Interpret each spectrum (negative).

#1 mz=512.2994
452.2783   55 (C21H43NO7P- loss of C2H4O2) / 227.2016   100 (C14H27O2-)
Result: A weak lead: LPC 14:0, C22H46NO7P, [M+HCOO]-. Confidence 0.67.

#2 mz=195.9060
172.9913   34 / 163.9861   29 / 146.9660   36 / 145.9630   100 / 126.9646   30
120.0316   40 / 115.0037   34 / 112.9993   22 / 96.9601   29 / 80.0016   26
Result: Reads as inorganic or metal-containing ion. Confidence 0.80.

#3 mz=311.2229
311.2228   65 (precursor) / 269.2124   100 (C16H29O3- loss of C2H2O) / 213.1497   84 (C12H21O3- loss of C6H10O) / 202.0788   14 / 183.0123   10
Result: Ion C18H31O4-, likely [M-H]- of C18H32O4; structure open. Confidence 0.81.

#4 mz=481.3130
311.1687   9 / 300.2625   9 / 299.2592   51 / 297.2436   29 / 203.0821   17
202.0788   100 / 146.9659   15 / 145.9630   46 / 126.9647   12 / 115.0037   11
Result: Not annotated.

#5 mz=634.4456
634.4454   11 (precursor) / 520.3046   8 (C25H47NO8P-) / 480.3096   16 (C23H47NO7P-) / 299.2592   28 (C18H35O3-) / 297.2436   23 (C18H33O3-)
203.0821   15 / 202.0788   100 / 146.9660   16 / 145.9631   21 / 115.0037   9 (C4H3O4-)
Result: A weak lead: PC 25:0, C33H66NO8P, [M-H]-. Confidence 0.50.

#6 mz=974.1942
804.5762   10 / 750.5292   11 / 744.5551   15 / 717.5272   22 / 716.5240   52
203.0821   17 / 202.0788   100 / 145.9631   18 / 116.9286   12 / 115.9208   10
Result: Not annotated.

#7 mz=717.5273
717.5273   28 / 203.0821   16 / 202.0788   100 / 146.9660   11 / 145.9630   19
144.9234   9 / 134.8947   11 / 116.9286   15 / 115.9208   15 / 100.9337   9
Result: Unassigned.

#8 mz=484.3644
484.3644   100 (precursor) / 300.2627   12 / 299.2592   62 (C18H35O3-)
Result: The ion is C27H50NO6-. This scan alone may not settle the call. Confidence 0.94.

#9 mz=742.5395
742.5398   100 (precursor) / 281.2488   97 (C18H33O2-) / 82.5056   5
Result: Ion C41H77NO8P-, likely [M-H]- of C41H78NO8P; structure open. Class: Glycerophospholipids. This scan alone may not settle the call. Confidence 0.91.

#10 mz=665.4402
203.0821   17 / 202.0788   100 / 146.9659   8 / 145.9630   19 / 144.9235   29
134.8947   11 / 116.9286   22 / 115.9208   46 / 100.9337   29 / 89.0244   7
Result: No annotation.

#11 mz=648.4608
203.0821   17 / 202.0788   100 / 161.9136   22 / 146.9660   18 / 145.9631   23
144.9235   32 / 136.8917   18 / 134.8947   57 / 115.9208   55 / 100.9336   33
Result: The ion is C34H67NO8P-. This scan alone may not settle the call. Some main peaks are unassigned, so the spectrum may be mixed.

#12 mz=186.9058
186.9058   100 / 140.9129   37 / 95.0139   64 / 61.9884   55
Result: Reads as inorganic or metal-containing ion. This scan alone may not settle the call. Confidence 0.78.

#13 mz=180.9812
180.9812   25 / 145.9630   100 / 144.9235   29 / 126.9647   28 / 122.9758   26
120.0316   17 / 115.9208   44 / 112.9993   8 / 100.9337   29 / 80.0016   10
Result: Reads as inorganic or metal-containing ion. Confidence 0.80.

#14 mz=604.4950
558.4896   100 (C36H64NO3- loss of CH2O2) / 202.0788   32
Result: Ion formula probably C37H66NO5-. Confidence 0.76.

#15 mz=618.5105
572.5049   100 (C37H66NO3- loss of CH2O2) / 202.0788   55
Result: The ion is C38H68NO5-. Confidence 0.92.

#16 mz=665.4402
665.4402   100 (precursor) / 255.2329   35 (C16H31O2-) / 199.1704   90 (C12H23O2-) / 152.9958   16 (C3H6O5P-) / 78.9591   18 (O3P-)
Result: Ion formula probably C34H66O10P-.

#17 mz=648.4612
648.4615   100 (precursor) / 255.2331   29 (C16H31O2-) / 227.2017   6 (C14H27O2-) / 202.0788   7 / 199.1705   79 (C12H23O2-)
Result: Ion C34H67NO8P-, likely [M-H]- of C34H68NO8P; structure open. Class: Glycerophospholipids. Confidence 0.85.

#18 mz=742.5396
742.5391   100 (precursor) / 282.2517   4 / 281.2485   98 (C18H33O2-) / 202.0788   4
Result: Ion C41H77NO8P-, likely [M-H]- of C41H78NO8P; structure open. Class: Glycerophospholipids. Confidence 0.94.

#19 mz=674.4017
606.4141   42 (C31H61NO8P- loss of CHNaO2) / 281.2485   25 (C18H33O2-) / 227.2016   19 (C14H27O2-) / 202.0788   6 / 199.1704   100 (C12H23O2-)
Result: Probably PE 26:0, C31H62NO8P, as [M-H+HCOONa]-. Another ion of the same compound would help confirm this. Confidence 0.77.

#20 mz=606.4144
606.4145   100 (precursor) / 227.2018   32 (C14H27O2-) / 202.0788   7 / 199.1705   72 (C12H23O2-)
Result: Probably PE 26:0, C31H62NO8P, as [M-H]-. Confidence 0.84.
